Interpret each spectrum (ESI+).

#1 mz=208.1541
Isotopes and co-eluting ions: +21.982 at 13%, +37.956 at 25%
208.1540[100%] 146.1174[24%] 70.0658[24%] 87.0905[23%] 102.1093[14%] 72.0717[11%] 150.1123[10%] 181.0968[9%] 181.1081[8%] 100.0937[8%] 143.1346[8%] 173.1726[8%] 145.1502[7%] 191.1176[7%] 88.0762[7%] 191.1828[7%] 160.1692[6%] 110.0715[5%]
Ion formula probably C9H22NO4+. Elutes at 223 s. CE 30.

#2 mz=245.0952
181.0969[100%](C9H13N2O2+ (CH4OS lost)) 86.0969[62%](C5H12N+ (C5H5NO3S lost)) 81.0341[46%](C5H5O+ (C5H12N2O2S lost)) 70.0659[44%](C4H8N+ (C6H9NO3S lost)) 120.0809[26%](C8H10N+ (C2H7NO3S lost)) 245.0942[11%](C10H17N2O3S+ precursor) 182.1004[11%] 217.1332[9%] 226.1797[8%] 199.0897[7%](C9H15N2OS+ (CH2O2 lost)) 200.1068[7%] 243.0874[7%] 72.0815[6%](C4H10N+ (C6H7NO3S lost)) 125.0710[5%](C6H9N2O+ (C4H8O2S lost)) 154.0736[5%] 100.0219[5%](C4H6NS+ (C6H11NO3 lost)) 86.0064[5%](C3H4NS+ (C7H13NO3 lost)) 87.1003[5%]
Likely formula C10H16N2O3S ([M+H]+, ion C10H17N2O3S+). Estimated probability 0.77. The spectrum may be mixed. Elutes at 223 s. CE 30.
Possible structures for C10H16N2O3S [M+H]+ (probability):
  Cyclo(L-Pro-OMet), C[S+]([O-])CCC1NC(=O)C2CCCN2C1=O (0.20)
  not listed (0.80)

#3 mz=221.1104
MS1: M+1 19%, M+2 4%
221.1104[100%](C12H17N2S+ precursor) 120.0809[8%](C8H10N+ (*Nc1c(C)cccc1C)) 90.0377[4%](C3H8NS+ (C9H9N lost)) 166.0862[4%] 176.1068[1%] 58.0660[1%](C3H8N+ (C9H9NS lost)) 219.1744[1%]
[M+H]+ of C12H16N2S, probably Xylazine, Cc1cccc(C)c1NC1=NCCCS1. Estimated probability 0.90. Elutes at 224 s. CE 30.
Possible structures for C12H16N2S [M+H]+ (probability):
  Xylazine, Cc1cccc(C)c1NC1=NCCCS1 (0.90)
  not listed (0.10)

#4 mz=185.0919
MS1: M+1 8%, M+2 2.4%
183.0916[100%] 185.0918[93%](C8H13N2O3+ precursor) 70.0659[53%](C4H8N+ (C4H5NO3 lost)) 140.1069[46%] 84.0813[38%](C5H10N+ (C3H3NO3 lost)) 157.0970[27%](C7H13N2O2+ (CO lost)) 123.0792[26%] 86.0969[15%](C5H12N+ (C3HNO3 lost)) 139.0864[15%](C7H11N2O+ (CH2O2 lost)) 72.0815[14%](C4H10N+ (C4H3NO3 lost)) 167.0814[13%](C8H11N2O2+ (H2O lost)) 60.0452[12%](C2H6NO+ (C6H7NO2 lost)) 149.0708[8%](C8H9N2O+ (2 H2O lost)) 126.0551[7%](C6H8NO2+ (C2H5NO lost)) 183.1121[7%] 113.1075[6%](C6H13N2+ (C2O3 lost)) 139.1229[5%] 165.1021[4%]
Composition C8H13N2O3+; not identified further. Estimated probability 0.98. Elutes at 225 s. CE 30.

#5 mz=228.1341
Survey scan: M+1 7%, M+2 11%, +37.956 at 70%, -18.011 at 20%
211.1074[100%](C10H15N2O3+ (NH3 lost)) 181.0969[92%](C9H13N2O2+ (CH5NO lost)) 184.0425[90%] 141.1021[39%](C7H13N2O+ (C3H5NO2 lost)) 169.0969[29%](C8H13N2O2+ (C2H5NO lost)) 70.0658[23%](C4H8N+ (C6H10N2O3 lost)) 183.1126[18%](C9H15N2O2+ (CH3NO lost)) 72.0815[12%](C4H10N+ (C6H8N2O3 lost)) 86.0969[11%](C5H12N+ (C5H6N2O3 lost)) 212.1110[11%] 123.0804[11%](C8H11O+ (C2H7N3O2 lost)) 209.0918[10%] 226.1796[8%] 83.0861[7%](C6H11+ (C4H7N3O3 lost)) 125.0709[7%](C6H9N2O+ (C4H9NO2 lost)) 180.1745[7%] 182.0634[6%] 121.1012[6%](C9H13+ (CH5N3O3 lost))
Likely formula C10H14N2O3 ([M+NH4]+, ion C10H18N3O3+). Estimated probability 0.83. Elutes at 226 s. CE 30.

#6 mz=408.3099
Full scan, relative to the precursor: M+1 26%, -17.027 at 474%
355.2624[100%](C24H35O2+ (2 H2O + NH3 lost)) 337.2519[49%](C24H33O+ (H9NO3 lost)) 356.2657[28%] 373.2729[28%](C24H37O3+ (H2O + NH3 lost)) 309.2570[23%](C23H33+ (CH9NO4 lost)) 338.2552[14%] 292.2013[9%] 319.2414[8%](C24H31+ (H11NO4 lost)) 374.2763[7%] 310.2604[6%] 357.2785[6%] 213.1635[6%](C16H21+ (C8H21NO4 lost)) 353.2469[5%] 95.0859[4%](C7H11+) 145.1010[4%](C11H13+)
[M+NH4]+ of C24H38O4; a weak lead is 7alpha-hydroxy-3-oxo-5beta-cholan-24-oate, CC(CCC(=O)O)C1CCC2C3C(O)CC4CC(=O)CCC4(C)C3CCC12C or something close to it. Estimated probability 0.66. Elutes at 226 s. CE 30.
Possible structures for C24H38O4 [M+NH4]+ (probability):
  Apocholic acid, CC(CCC(=O)O)C1CCC2=C3CCC4CC(O)CCC4(C)C3CC(O)C21C (0.30)
  7alpha-hydroxy-3-oxo-5beta-cholan-24-oate, CC(CCC(=O)O)C1CCC2C3C(O)CC4CC(=O)CCC4(C)C3CCC12C (0.12)
  not listed (0.58)

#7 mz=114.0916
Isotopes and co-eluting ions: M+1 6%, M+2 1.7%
114.0915[100%](C6H12NO+ precursor) 70.0658[20%](C4H8N+ (C2H4O lost)) 96.0812[17%](C6H10N+ (H2O lost)) 95.0608[12%] 72.0815[10%](C4H10N+ (C2H2O lost)) 86.0605[5%](C4H8NO+ (C2H4 lost)) 97.0651[5%](C6H9O+ (NH3 lost)) 79.0548[4%](C6H7+ (H2O + NH3 lost)) 69.0706[4%](C5H9+ (CH3NO lost)) 112.0759[4%] 68.0502[3%](C4H6N+ (C2H6O lost)) 85.0747[3%] 58.0660[3%](C3H8N+ (C3H4O lost)) 84.0813[3%](C5H10N+ (CH2O lost)) 55.0551[2%](C4H7+ (C2H5NO lost)) 56.0503[2%](C3H6N+ (C3H6O lost)) 98.0062[2%] 87.0922[1%]
Likely formula C6H11NO ([M+H]+, ion C6H12NO+). Estimated probability 0.73. Elutes at 227 s. CE 30.

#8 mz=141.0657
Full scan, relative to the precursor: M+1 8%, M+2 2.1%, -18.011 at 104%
123.0553[100%](C6H7N2O+ (H2O lost)) 141.0656[32%](C6H9N2O2+ precursor) 81.0453[24%](C4H5N2+ (C2H4O2 lost)) 139.0945[17%] 139.0865[13%] 86.0969[11%] 112.0759[10%] 72.0815[10%] 139.0753[9%] 122.0713[8%] 124.0586[8%] 139.1228[7%] 95.0608[7%](C5H7N2+ (CH2O2 lost)) 122.0602[6%] 70.0658[5%](C4H8N+ (C2HNO2 lost))
Likely formula C6H8N2O2 ([M+H]+, ion C6H9N2O2+). This scan alone may not settle the call. Estimated probability 0.83. Elutes at 227 s. CE 30.
Possible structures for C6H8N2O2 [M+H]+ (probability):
  imidazole propionate, O=C(O)CCc1c[nH]cn1 (0.23)
  3-(1H-imidazol-2-yl)propanoic acid, O=C(O)CCc1ncc[nH]1 (0.04)
  not listed (0.73)

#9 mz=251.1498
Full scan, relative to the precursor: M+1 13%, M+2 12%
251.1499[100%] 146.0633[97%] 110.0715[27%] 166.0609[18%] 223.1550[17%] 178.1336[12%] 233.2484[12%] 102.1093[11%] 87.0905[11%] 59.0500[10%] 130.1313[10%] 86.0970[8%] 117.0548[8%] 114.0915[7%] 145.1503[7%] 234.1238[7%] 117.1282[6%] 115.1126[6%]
Ion formula probably C12H19N4O2+. This scan alone may not settle the call. Elutes at 229 s. CE 30.

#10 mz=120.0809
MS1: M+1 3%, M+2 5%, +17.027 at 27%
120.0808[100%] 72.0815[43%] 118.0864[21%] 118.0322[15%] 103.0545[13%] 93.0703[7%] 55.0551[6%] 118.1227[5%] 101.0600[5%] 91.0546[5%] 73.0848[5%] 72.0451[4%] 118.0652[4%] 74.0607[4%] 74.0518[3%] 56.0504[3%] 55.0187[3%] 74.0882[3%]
Composition C8H10N+; not identified further. This scan alone may not settle the call. Elutes at 237 s. CE 30.

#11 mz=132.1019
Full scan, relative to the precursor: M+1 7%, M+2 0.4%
86.0969[100%](C5H12N+ (CH2O2 lost)) 87.1003[6%]
Likely formula C6H13NO2 ([M+H]+, ion C6H14NO2+). Estimated probability 0.82. Elutes at 243 s. CE 30.
Possible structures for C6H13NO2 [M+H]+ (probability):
  Leucine, CC(C)CC(N)C(=O)O (0.18)
  Isoleucine, CCC(C)C(N)C(=O)O (0.05)
  not listed (0.77)

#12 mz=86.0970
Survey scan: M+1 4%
86.0969[100%](C5H12N+ precursor) 69.0706[40%](C5H9+ (NH3 lost)) 57.0582[8%] 84.0813[4%] 58.0659[3%](C3H8N+ (C2H4 lost)) 53.0031[2%] 56.0503[2%](C3H6N+ (C2H6 lost)) 70.0739[2%] 67.0549[2%]
Likely formula C5H11N ([M+H]+, ion C5H12N+). Estimated probability 0.81. Elutes at 245 s. CE 30.

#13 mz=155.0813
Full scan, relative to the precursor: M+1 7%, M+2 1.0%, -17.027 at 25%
155.0813[100%](C7H11N2O2+ precursor) 153.0657[18%] 137.0708[16%](C7H9N2O+ (H2O lost)) 126.0913[4%] 95.0607[4%](C5H7N2+ (C2H4O2 lost)) 84.0813[3%](C5H10N+ (C2HNO2 lost)) 69.0454[3%](C3H5N2+ (C4H6O2 lost)) 83.0609[3%](C4H7N2+ (C3H4O2 lost)) 109.0762[3%](C6H9N2+ (CH2O2 lost)) 86.0969[2%] 110.0603[2%](C6H8NO+ (CH3NO lost)) 110.9393[2%] 136.0504[2%] 74.0243[1%](C2H4NO2+ (C5H7N lost)) 56.0503[1%](C3H6N+ (C4H5NO2 lost)) 87.0446[1%](C4H7O2+ (C3H4N2 lost)) 138.0741[1%] 136.0391[1%]
Composition C7H11N2O2+; not identified further. Estimated probability 1.00. Elutes at 245 s. CE 30.

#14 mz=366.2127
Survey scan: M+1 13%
223.1550[100%](C11H19N4O+ (C6H9NO3 lost)) 251.1498[54%](C12H19N4O2+ (C5H9NO2 lost)) 110.0715[53%](C5H8N3+) 156.0766[14%](C6H10N3O2+) 138.0661[13%](C6H8N3O+) 224.1587[11%] 229.1543[11%](C11H21N2O3+ (C6H7N3O lost)) 178.1336[10%](C10H16N3+ (C7H12N2O4 lost)) 116.0707[9%](C5H10NO2+) 252.1535[7%] 86.0969[6%](C5H12N+) 206.1285[5%](C11H16N3O+ (C6H12N2O3 lost)) 70.0658[4%](C4H8N+)
[M+H]+ of C17H27N5O4; a weak lead is CC(C)CC(NC(=O)C(N)Cc1cnc[nH]1)C(=O)N1CCCC1C(=O)O or something close to it. Class: Carboxylic acids and derivatives. Estimated probability 0.52. Elutes at 245 s. CE 30.
Possible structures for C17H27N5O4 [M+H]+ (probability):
  CC(C)CC(NC(=O)C(N)Cc1cnc[nH]1)C(=O)N1CCCC1C(=O)O (0.28)
  CCC(C)C(NC(=O)C(N)Cc1cnc[nH]1)C(=O)N1CCCC1C(=O)O (0.16)
  not listed (0.56)

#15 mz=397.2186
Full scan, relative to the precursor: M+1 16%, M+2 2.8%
223.1550[100%] 110.0715[78%](C5H8N3+) 251.1498[33%](C12H19N4O2+ (C5H10N2O3 lost)) 147.0762[21%](C5H11N2O3+) 86.0969[14%](C5H12N+) 138.0661[13%](C6H8N3O+) 260.1600[13%](C11H22N3O4+ (C6H7N3O lost)) 224.1588[12%] 178.1336[11%](C10H16N3+) 397.2189[7%](C17H29N6O5+ precursor) 116.0707[7%](C5H10NO2+) 227.1134[7%](C9H15N4O3+ (C8H14N2O2 lost)) 272.1276[6%] 70.0658[4%](C4H8N+) 111.0748[4%] 252.1536[4%]
[M+H]+ of C17H28N6O5; a weak lead is CC(C)CC(NC(=O)C(N)Cc1cnc[nH]1)C(=O)NC(CCC(N)=O)C(=O)O or something close to it. Estimated probability 0.52. Elutes at 247 s. CE 30.
Possible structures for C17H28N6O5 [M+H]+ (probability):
  CC(C)CC(NC(=O)C(N)Cc1cnc[nH]1)C(=O)NC(CCC(N)=O)C(=O)O (0.10)
  CCC(C)C(NC(=O)C(N)Cc1cnc[nH]1)C(=O)NC(CCC(N)=O)C(=O)O (0.04)
  not listed (0.86)

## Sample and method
Species: Mus musculus gut microbiota
Mass spectrometer: Thermo Q Exactive Orbitrap
Sample: treatment: 13C-cellulose; time: 24 h; method: HILIC positive mode; dose: 4 g/L; material: culture medium of fecal microbiota; chromatography: HILIC; SeQuant ZIC-HILIC (150 x 2.1mm, 5um)
Title: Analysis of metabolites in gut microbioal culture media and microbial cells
